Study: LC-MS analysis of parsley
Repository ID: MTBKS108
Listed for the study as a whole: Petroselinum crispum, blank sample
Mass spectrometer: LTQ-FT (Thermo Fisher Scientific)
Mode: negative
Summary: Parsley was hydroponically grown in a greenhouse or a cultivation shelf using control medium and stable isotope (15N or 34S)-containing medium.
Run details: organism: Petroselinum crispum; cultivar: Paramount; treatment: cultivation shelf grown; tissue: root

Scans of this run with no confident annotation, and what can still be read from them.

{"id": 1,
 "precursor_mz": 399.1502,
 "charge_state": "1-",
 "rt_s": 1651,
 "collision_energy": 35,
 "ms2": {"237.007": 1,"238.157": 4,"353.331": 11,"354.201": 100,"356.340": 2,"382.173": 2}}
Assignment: Tentative composition C15H27O12-. This ion alone may not settle the call. Some main peaks are unassigned, so the spectrum may be mixed.

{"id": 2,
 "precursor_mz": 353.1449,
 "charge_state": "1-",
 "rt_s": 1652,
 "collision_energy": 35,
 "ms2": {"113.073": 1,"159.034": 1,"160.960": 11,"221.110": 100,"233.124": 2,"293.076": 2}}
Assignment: Tentative composition C14H25O10-. This scan alone may not settle the call. Some main peaks are unassigned, so the spectrum may be mixed.

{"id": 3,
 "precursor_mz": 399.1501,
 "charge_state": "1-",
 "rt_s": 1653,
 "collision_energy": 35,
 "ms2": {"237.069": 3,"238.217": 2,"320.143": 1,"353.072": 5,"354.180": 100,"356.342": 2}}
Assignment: Tentative composition C15H27O12-. This ion alone may not settle the call. Some main peaks are unassigned, so the spectrum may be mixed.

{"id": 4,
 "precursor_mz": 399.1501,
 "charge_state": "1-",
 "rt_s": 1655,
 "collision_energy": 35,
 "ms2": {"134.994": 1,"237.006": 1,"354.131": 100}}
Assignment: Tentative composition C15H27O12-. This ion alone may not settle the call. Some main peaks are unassigned, so the spectrum may be mixed.

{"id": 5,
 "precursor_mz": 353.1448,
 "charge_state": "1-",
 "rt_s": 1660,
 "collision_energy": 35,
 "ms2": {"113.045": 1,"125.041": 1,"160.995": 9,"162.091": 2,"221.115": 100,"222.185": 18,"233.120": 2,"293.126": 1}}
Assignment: Tentative composition C14H25O10-. This scan alone may not settle the call. Some main peaks are unassigned, so the spectrum may be mixed.

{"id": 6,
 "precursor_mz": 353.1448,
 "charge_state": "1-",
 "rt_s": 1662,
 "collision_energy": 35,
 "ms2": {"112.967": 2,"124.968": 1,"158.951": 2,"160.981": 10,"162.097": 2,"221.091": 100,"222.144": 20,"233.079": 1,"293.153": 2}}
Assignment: Tentative composition C14H25O10-. This scan alone may not settle the call. Some main peaks are unassigned, so the spectrum may be mixed.

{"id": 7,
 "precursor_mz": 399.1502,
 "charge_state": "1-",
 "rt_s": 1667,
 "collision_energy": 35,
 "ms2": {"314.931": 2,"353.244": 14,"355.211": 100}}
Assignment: Tentative composition C15H27O12-. This ion alone may not settle the call. Some main peaks are unassigned, so the spectrum may be mixed.

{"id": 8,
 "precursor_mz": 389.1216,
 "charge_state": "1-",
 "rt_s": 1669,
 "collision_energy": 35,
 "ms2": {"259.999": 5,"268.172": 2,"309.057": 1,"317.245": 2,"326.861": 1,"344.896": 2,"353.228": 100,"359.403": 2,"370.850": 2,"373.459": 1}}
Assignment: Tentative composition C14H26ClO10-. This ion alone may not settle the call. Some main peaks are unassigned, so the spectrum may be mixed.

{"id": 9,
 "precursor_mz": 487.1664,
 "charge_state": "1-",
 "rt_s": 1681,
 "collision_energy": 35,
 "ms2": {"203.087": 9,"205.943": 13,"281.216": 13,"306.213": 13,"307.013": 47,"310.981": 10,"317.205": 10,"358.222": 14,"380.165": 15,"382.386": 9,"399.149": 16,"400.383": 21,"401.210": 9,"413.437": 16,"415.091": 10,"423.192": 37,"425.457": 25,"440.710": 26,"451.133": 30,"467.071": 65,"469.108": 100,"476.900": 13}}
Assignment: Tentative composition C18H31O15-. This ion alone may not settle the call. Some main peaks are unassigned, so the spectrum may be mixed.

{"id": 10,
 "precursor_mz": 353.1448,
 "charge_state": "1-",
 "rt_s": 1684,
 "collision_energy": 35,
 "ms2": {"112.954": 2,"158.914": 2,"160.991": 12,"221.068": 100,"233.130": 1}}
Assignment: Tentative composition C14H25O10-. This ion alone may not settle the call.

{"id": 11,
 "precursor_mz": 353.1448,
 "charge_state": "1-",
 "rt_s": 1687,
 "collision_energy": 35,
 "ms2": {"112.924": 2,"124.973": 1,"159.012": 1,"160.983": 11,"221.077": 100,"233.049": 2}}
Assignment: Tentative composition C14H25O10-. This ion alone may not settle the call. Some main peaks are unassigned, so the spectrum may be mixed.

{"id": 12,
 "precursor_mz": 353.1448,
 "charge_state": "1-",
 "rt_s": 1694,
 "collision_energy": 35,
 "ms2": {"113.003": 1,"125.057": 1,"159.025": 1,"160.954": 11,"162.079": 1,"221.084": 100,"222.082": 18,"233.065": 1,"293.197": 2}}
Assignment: Tentative composition C14H25O10-. This ion alone may not settle the call.

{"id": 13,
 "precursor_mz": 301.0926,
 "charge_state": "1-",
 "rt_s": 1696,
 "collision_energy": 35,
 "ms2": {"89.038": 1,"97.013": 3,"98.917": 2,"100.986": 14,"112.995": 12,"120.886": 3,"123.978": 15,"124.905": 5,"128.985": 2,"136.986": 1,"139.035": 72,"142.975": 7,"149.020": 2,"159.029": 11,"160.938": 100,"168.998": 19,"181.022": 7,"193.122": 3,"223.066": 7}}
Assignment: Tentative composition C13H17O8-. This ion alone may not settle the call. Some main peaks are unassigned, so the spectrum may be mixed.

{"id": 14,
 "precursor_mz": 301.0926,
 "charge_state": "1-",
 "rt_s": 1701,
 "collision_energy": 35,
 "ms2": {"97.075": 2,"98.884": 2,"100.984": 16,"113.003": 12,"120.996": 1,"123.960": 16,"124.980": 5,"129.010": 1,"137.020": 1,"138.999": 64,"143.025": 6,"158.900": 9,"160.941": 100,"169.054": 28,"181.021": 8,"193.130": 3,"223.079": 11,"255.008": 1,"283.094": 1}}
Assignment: Tentative composition C13H17O8-. This ion alone may not settle the call. Some main peaks are unassigned, so the spectrum may be mixed.

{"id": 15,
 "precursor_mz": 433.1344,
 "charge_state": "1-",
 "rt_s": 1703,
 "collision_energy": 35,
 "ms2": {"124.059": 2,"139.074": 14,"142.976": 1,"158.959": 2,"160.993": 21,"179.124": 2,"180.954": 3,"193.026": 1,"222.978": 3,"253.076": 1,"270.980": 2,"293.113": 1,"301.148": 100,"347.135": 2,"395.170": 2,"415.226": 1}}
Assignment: Tentative composition C18H25O12-. This scan alone may not settle the call. Some main peaks are unassigned, so the spectrum may be mixed.

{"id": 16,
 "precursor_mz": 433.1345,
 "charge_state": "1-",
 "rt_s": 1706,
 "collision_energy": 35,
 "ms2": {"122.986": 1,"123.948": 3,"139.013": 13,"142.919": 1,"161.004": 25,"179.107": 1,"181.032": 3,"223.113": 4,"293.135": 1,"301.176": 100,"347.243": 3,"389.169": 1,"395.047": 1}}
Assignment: Tentative composition C18H25O12-. This scan alone may not settle the call. Some main peaks are unassigned, so the spectrum may be mixed.

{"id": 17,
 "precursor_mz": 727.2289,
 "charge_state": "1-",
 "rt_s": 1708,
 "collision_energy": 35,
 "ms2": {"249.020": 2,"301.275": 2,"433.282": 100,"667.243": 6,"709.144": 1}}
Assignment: Candidate ion formulas, none certain: C29H43O21-, score 0.80. Top candidate: [M-H]- of C29H44O21. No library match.

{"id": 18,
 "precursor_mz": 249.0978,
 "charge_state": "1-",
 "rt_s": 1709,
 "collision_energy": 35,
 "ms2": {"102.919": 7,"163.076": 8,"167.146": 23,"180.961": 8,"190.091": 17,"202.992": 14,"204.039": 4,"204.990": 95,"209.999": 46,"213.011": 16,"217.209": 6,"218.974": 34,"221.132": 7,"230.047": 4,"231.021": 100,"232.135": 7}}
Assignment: Tentative composition C10H17O7-. Some main peaks are unassigned, so the spectrum may be mixed.

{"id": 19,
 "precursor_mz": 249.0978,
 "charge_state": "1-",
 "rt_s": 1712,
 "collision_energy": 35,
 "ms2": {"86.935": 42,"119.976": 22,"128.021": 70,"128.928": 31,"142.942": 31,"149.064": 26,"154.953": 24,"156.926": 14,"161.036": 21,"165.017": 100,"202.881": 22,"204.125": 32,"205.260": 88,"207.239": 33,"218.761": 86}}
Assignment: Tentative composition C10H17O7-. This ion alone may not settle the call. Some main peaks are unassigned, so the spectrum may be mixed.

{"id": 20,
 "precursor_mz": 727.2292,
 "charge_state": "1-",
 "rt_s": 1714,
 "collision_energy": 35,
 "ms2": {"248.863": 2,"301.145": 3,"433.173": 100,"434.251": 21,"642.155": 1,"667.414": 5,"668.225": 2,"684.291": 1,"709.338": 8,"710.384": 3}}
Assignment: Candidate ion formulas, none certain: C23H44N4O20P-, score 0.30. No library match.

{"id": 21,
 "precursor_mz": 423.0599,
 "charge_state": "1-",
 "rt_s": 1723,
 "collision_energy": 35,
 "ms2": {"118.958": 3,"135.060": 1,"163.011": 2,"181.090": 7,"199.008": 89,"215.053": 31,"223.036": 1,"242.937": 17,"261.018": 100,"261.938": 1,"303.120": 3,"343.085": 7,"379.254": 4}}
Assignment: The ion is C15H19O12S-. This scan alone may not settle the call.

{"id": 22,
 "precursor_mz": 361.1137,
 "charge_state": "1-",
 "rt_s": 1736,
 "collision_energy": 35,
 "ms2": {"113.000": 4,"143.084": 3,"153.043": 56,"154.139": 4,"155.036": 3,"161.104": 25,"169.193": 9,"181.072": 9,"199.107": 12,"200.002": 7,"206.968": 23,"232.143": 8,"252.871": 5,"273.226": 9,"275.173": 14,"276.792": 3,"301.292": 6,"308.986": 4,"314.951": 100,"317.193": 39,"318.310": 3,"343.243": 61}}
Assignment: Tentative composition C15H21O10-. This scan alone may not settle the call. Some main peaks are unassigned, so the spectrum may be mixed.
